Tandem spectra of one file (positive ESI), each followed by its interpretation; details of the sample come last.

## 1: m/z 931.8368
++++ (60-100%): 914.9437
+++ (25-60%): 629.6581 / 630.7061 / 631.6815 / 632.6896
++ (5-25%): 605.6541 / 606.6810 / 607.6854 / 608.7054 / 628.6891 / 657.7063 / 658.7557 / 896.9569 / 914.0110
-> Ion formula probably C58H111N2O6+. Another ion of the same compound would help confirm this. tR 71.6 min.

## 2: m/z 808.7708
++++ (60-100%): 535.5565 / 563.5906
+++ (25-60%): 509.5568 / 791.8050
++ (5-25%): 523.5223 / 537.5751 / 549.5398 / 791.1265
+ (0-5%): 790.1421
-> Ion formula probably C51H102NO5+. A better scan would help confirm this. Much of the strong signal is not assigned to this ion. tR 71.7 min.

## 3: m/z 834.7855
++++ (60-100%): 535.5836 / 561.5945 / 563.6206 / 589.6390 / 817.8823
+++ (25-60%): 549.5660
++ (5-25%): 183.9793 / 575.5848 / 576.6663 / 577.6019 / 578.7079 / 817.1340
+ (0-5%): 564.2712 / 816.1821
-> Ion formula probably C53H104NO5+. tR 71.7 min.

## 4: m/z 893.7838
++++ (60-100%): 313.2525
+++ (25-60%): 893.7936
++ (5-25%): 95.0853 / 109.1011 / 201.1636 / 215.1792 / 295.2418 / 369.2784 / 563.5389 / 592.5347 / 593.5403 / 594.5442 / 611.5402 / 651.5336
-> Low-mass fragments fit 109.1011 C8H13+, 95.0853 C7H11+. tR 71.7 min.

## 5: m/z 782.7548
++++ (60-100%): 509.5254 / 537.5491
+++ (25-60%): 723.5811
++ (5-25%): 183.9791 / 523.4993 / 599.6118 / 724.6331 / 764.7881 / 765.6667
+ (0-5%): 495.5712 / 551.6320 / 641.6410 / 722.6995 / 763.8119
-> Ion formula probably C49H100NO5+. tR 71.7 min.

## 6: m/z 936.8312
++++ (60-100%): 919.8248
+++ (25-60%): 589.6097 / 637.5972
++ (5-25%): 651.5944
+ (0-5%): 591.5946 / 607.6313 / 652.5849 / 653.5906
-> Ion formula probably C61H110NO5+. A better scan would help confirm this. tR 71.7 min.

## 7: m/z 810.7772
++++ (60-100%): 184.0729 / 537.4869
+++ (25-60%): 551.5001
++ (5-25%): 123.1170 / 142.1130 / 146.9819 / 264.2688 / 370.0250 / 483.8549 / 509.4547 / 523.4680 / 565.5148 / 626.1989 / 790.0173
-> Low-mass fragments fit 123.1170 C9H15+. tR 71.7 min.

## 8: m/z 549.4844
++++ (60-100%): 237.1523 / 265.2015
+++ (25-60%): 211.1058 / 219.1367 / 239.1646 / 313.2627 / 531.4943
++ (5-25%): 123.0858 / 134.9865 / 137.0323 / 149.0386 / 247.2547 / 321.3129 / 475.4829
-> Composition C35H65O4+; not identified further. A better scan would help confirm this. tR 71.8 min.

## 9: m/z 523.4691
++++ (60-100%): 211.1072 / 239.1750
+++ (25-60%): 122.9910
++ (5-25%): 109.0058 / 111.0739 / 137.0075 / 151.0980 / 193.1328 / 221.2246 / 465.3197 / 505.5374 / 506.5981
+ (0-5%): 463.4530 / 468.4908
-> Composition C33H63O4+; not identified further. A better scan would help confirm this. tR 71.8 min.

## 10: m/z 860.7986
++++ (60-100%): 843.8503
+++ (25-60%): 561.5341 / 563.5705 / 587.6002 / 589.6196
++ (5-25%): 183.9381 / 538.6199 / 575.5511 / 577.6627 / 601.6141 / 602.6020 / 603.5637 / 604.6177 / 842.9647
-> Ion formula probably C55H106NO5+. A better scan would help confirm this. tR 71.8 min.

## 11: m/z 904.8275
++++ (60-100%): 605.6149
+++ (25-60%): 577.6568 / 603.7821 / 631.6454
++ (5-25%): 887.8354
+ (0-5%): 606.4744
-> Ion formula probably C57H110NO6+. tR 71.8 min.

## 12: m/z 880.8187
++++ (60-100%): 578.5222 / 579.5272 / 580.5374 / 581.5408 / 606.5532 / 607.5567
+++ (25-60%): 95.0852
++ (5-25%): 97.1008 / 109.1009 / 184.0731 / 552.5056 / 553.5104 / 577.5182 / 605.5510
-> Ion formula probably C55H108NO6+. What was isolated is the M+2 isotope of that ion. tR 71.8 min.

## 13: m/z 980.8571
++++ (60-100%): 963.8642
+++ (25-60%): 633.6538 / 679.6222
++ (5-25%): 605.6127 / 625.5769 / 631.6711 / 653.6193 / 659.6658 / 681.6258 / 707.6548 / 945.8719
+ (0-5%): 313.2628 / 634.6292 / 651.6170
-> Ion formula probably C63H114NO6+. A better scan would help confirm this. tR 71.8 min.
Fragment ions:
625.5769 C39H77O5+
633.6538 C43H85O2+
679.6222 C43H83O5+
707.6548 C45H87O5+
963.8642 C63H113NO5+•

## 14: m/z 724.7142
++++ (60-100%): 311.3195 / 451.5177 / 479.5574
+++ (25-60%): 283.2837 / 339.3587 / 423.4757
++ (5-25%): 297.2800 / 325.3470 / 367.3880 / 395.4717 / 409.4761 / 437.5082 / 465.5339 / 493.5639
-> Ion formula probably C46H94NO4+. A better scan would help confirm this. tR 71.9 min.

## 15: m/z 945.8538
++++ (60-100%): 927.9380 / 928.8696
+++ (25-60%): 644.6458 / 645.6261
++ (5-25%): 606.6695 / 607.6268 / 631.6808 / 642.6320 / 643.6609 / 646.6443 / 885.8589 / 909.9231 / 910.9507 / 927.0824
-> Ion formula probably C59H113N2O6+. Another ion of the same compound would help confirm this. tR 71.9 min.

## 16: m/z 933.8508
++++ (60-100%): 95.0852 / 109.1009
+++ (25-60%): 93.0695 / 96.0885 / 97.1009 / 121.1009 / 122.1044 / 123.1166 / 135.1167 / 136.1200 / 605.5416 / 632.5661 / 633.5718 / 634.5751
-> Ion formula probably C58H113N2O6+. Another ion of the same compound would help confirm this. tR 72.0 min.
Fragment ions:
93.0695 C7H9+
95.0852 C7H11+
97.1009 C7H13+
109.1009 C8H13+
121.1009 C9H13+
123.1166 C9H15+
135.1167 C10H15+
634.5751 C40H76NO4+

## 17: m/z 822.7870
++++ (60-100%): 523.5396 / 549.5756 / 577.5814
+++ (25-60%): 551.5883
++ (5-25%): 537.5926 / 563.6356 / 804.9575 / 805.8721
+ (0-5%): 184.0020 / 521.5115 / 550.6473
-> Ion formula probably C52H104NO5+. A better scan would help confirm this. tR 72.1 min.

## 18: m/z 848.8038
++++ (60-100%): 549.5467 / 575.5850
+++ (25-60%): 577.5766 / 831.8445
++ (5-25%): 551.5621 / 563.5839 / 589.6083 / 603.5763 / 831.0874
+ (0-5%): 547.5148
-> Ion formula probably C54H106NO5+. A better scan would help confirm this. tR 72.1 min.

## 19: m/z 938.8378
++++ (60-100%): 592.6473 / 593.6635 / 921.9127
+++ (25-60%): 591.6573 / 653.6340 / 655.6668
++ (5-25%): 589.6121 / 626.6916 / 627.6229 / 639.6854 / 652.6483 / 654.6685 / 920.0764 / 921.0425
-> Ion formula probably C61H110NO5+. What was isolated is the M+2 isotope of that ion. tR 72.1 min.

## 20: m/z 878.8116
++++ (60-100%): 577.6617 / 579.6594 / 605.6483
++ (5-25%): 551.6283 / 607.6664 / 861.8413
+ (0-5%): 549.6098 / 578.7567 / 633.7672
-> Ion formula probably C55H108NO6+. A better scan would help confirm this. tR 72.2 min.
Fragment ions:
577.6617 C41H85+

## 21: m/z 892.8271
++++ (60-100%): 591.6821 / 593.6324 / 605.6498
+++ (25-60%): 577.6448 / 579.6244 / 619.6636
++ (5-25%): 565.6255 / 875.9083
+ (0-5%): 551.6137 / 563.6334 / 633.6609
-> Ion formula probably C56H110NO6+. tR 72.2 min.

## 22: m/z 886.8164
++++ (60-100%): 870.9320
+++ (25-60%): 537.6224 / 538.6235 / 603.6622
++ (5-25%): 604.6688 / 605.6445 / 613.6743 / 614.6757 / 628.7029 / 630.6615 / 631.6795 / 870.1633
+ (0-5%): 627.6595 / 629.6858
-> Ion formula probably C57H108NO5+. A better scan would help confirm this. tR 72.2 min.

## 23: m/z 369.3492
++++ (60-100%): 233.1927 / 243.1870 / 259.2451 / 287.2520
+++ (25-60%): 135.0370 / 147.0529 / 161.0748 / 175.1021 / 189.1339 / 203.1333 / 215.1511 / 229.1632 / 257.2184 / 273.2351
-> Composition C27H45+; not identified further. A better scan would help confirm this. Much of the strong signal is not assigned to this ion. tR 72.2 min.

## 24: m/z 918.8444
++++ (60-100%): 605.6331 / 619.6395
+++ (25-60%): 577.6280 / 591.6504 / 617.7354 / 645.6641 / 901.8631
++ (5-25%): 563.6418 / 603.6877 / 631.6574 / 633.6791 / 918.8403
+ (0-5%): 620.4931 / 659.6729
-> Ion formula probably C58H112NO6+. tR 72.2 min.

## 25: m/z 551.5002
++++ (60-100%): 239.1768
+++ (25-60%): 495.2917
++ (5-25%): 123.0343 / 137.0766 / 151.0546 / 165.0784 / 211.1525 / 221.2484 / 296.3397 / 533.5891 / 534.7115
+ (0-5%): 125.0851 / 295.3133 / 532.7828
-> Composition C35H67O4+; not identified further. A better scan would help confirm this. tR 72.2 min.

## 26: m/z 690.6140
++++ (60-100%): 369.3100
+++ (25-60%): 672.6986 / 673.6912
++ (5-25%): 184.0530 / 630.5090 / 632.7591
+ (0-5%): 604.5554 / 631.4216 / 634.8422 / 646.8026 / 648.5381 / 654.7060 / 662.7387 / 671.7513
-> Ion formula probably C47H80NO2+. A better scan would help confirm this. Much of the strong signal is not assigned to this ion. tR 72.2 min.

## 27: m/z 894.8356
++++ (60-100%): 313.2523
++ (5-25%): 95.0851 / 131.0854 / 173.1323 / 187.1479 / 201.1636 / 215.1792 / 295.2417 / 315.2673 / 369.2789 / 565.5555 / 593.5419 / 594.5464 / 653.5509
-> Ion formula probably C56H110NO6+. tR 72.3 min.

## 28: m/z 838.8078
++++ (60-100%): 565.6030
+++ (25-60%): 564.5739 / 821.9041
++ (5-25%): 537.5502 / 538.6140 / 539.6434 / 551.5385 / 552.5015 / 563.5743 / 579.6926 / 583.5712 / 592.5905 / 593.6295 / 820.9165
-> Ion formula probably C53H106NO5+. What was isolated is the M+2 isotope of that ion. tR 72.4 min.

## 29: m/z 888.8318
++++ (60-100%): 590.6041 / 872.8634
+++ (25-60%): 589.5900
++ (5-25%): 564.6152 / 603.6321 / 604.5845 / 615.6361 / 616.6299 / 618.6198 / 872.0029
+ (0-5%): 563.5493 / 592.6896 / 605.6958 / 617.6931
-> Ion formula probably C57H110NO5+. A better scan would help confirm this. tR 72.4 min.

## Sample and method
Source: Homo sapiens
Mass spectrometer: LTQ Orbitrap Velos
Preparation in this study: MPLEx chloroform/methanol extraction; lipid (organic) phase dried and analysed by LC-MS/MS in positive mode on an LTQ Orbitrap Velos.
Run details: treatment: MERS-CoV delta16 mutant infection; method: lipidomics, positive mode; material: Calu-3 2B4 cells; time: 18 hours
Title: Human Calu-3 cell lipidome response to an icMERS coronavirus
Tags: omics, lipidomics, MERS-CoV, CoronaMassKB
